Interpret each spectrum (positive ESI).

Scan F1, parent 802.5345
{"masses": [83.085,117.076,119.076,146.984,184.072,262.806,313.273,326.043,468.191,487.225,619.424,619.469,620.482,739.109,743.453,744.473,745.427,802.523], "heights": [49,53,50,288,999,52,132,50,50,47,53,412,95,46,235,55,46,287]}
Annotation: Probably PC 38:8, C46H76NO8P, as [M+H]+. Confidence 0.73. tR 728 s.
Annotated peaks: 620.482 C44H62NO+; 313.273 C19H37O3+; 184.072 C5H15NO4P+; 146.984 C4H4O4P+; 83.085 C6H11+

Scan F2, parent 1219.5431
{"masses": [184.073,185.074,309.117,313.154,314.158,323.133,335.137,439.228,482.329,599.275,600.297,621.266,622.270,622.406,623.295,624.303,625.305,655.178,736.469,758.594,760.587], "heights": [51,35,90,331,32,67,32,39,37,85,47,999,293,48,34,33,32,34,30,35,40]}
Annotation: The ion is C68H76N8NaO12+. This ion alone may not settle the call. Much of the strong signal is not assigned to this ion. tR 433 s.

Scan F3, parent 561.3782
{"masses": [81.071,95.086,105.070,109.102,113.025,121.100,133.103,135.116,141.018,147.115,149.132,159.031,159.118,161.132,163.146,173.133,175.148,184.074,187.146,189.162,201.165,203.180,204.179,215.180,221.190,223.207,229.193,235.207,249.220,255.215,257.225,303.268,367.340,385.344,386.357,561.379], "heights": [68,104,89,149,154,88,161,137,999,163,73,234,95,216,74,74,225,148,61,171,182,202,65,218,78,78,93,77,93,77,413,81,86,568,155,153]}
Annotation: Best ion formula, uncertain: C33H53O7+. This ion alone may not settle the call. Confidence 0.66. tR 406 s.
Annotated peaks: 561.379 C33H53O7+ precursor; 385.344 C27H45O+; 257.225 C19H29+; 249.220 C17H29O+; 229.193 C17H25+; 189.162 C14H21+; 175.148 C13H19+; 161.132 C12H17+; 149.132 C11H17+; 141.018 C6H5O4+; 135.116 C10H15+; 121.100 C9H13+

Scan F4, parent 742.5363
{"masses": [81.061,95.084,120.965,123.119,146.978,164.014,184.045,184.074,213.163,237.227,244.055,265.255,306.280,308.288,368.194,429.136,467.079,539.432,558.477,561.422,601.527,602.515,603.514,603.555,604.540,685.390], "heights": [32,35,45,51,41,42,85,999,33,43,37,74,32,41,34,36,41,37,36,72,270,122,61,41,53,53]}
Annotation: C41H77NO8P+; most likely C41H76NO8P as [M+H]+. No structure assigned. Likely class: Glycerophospholipids. Confidence 0.85. tR 498 s.
Annotated peaks: 601.527 C36H74O4P+; 184.074 C12H10NO+

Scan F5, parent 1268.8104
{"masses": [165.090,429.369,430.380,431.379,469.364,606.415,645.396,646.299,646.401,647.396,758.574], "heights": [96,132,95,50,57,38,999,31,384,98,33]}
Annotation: Best ion formula, uncertain: C70H116NaO18+. The selected precursor is its M+1 isotope peak. tR 452 s.

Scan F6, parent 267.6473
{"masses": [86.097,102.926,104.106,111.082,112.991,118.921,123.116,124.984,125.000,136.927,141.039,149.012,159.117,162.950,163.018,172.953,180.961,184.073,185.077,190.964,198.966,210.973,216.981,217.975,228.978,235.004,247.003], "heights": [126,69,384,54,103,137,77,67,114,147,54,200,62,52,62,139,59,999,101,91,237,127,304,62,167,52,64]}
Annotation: No annotation. tR 402 s.

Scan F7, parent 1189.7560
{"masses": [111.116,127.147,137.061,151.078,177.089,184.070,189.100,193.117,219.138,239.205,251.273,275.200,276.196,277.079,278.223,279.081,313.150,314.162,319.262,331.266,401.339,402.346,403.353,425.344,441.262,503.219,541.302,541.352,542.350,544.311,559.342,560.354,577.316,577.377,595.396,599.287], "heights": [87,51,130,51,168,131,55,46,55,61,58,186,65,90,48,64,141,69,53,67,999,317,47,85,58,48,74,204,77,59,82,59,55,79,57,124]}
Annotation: Best ion formula, uncertain: C66H109O18+. This ion alone may not settle the call. Confidence 0.67. tR 430 s.
Annotated peaks: 503.219 C34H31O4+; 441.262 C27H37O5+; 402.346 C27H46O2+•; 401.339 C27H45O2+; 319.262 C21H35O2+; 275.200 C18H27O2+; 219.138 C14H19O2+; 177.089 C11H13O2+; 127.147 C9H19+; 111.116 C8H15+

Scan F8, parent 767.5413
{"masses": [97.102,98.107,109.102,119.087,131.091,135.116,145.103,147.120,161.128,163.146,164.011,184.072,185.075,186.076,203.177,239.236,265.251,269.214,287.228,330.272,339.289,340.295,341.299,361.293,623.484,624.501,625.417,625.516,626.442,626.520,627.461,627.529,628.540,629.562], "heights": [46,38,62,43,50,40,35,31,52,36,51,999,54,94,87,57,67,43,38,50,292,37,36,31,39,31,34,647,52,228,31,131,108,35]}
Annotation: The ion is C43H77NO8P+. Likely class: Glycerophospholipids. The selected precursor is its M+1 isotope peak. Confidence 0.95. tR 595 s.

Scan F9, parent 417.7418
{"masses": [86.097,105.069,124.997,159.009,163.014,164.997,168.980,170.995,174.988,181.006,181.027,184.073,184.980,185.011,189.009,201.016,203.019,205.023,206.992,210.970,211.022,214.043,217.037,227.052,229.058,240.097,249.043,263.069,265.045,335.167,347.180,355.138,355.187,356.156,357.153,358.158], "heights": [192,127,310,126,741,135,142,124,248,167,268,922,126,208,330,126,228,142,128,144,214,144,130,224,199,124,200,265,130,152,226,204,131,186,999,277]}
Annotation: Low-mass fragments fit 105.069 C8H9+, 86.097 C5H12N+. tR 804 s.

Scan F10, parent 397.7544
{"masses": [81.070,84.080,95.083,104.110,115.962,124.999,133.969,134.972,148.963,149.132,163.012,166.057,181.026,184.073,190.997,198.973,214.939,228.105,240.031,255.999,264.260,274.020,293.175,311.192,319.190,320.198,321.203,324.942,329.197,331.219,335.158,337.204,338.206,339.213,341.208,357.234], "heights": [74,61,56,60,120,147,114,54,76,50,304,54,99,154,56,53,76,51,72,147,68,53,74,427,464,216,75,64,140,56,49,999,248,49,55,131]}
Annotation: Low-mass fragments fit 149.132 C11H17+, 84.080 C5H10N+, 81.070 C6H9+. tR 806 s.

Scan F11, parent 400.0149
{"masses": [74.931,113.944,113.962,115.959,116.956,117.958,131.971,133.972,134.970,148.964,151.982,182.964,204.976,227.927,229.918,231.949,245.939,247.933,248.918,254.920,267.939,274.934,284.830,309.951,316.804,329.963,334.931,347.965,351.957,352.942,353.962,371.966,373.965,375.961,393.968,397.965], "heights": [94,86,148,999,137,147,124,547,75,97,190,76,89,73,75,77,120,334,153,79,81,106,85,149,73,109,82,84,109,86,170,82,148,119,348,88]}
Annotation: Likely inorganic or metal-containing ion. Confidence 0.65. tR 827 s.

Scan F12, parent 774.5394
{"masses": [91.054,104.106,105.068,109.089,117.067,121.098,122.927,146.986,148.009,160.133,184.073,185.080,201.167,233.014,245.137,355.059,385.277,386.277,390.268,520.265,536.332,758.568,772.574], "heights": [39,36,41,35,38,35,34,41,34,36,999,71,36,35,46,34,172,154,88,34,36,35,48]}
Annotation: Best ion formula, uncertain: C45H77NO7P+. tR 573 s.
Annotated peaks: 185.080 C9H13O4+; 184.073 C5H15NO4P+

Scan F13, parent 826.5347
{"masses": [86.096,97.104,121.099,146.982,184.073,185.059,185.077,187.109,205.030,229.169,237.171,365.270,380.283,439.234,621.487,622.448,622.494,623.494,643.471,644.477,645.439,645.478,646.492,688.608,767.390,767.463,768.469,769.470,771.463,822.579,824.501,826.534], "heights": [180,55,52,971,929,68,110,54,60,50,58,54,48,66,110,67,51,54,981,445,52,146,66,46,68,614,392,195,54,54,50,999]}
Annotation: Best ion formula, uncertain: C46H78NNaO8P+. This ion alone may not settle the call. Confidence 0.61. tR 499 s.
Annotated peaks: 826.534 C46H78NNaO8P+ precursor; 768.469 C43H70NaO8P+•; 645.439 C40H63NaO3P+; 643.471 C43H63O4+; 439.234 C25H37NaO3P+; 187.109 C11H16NaO+; 185.059 C12H9O2+; 146.982 C4H4O4P+; 86.096 C5H12N+

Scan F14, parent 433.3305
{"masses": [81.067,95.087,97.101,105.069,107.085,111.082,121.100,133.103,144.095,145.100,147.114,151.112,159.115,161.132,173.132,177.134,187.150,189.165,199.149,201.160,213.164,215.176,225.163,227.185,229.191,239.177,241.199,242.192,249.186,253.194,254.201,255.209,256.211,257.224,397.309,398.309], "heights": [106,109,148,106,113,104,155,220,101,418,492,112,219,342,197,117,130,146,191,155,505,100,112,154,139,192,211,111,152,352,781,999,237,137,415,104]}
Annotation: Losses from the precursor: 2 H2O to 397.309. Low-mass fragments fit 173.132 C13H17+, 161.132 C12H17+, 159.115 C12H15+, 151.112 C10H15O+, 145.100 C11H13+, 121.100 C9H13+, 107.085 C8H11+, 105.069 C8H9+, 97.101 C7H13+. tR 381 s.

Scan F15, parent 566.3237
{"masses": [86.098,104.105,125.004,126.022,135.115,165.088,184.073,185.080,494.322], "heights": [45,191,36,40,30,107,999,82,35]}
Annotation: Tentatively the lipid LPC 22:7 (C30H48NO7P, [M+H]+). A better scan would help confirm this. Confidence 0.71. tR 375 s.
Annotated peaks: 185.080 C9H13O4+; 184.073 C5H15NO4P+

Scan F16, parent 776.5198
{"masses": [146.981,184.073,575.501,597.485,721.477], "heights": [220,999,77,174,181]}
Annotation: Tentatively the lipid PC 36:7 (C44H74NO8P, [M+H]+). Confidence 0.59. tR 527 s.
Annotated peaks: 721.477 C41H70O8P+ (C3H5N lost); 575.501 C37H67O4+; 184.073 C5H15NO4P+

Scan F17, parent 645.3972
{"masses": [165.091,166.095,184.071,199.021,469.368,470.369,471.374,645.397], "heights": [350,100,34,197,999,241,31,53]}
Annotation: C35H58NaO9+; most likely C35H58O9 as [M+Na]+. No structure assigned. tR 450 s.

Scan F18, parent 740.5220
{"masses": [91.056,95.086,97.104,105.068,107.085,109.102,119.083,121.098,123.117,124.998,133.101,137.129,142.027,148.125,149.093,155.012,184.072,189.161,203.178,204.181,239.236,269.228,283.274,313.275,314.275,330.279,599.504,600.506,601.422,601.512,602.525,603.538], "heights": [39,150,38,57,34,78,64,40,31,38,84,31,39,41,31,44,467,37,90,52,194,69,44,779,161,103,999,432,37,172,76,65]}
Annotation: The ion is C41H75NO8P+. Likely class: Glycerophospholipids. Confidence 1.00. tR 552 s.
Annotated peaks: 313.275 C22H35N+•; 239.236 C16H31O+; 203.178 C15H23+; 184.072 C5H15NO4P+; 133.101 C10H13+; 109.102 C8H13+; 95.086 C7H11+

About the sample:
Source: Mus musculus
Mass spectrometer: maXis
Sample: method: C18 reverse phase, ESI positive, maXis Impact HD; background: antibiotic treated (ampicillin, vancomycin, neomycin, metronidazole); treatment: vehicle gavage; health: healthy; material: gall bladder; extract: methanol-water (7:3)
Project: Antibiotic Mice All Tissue
Repository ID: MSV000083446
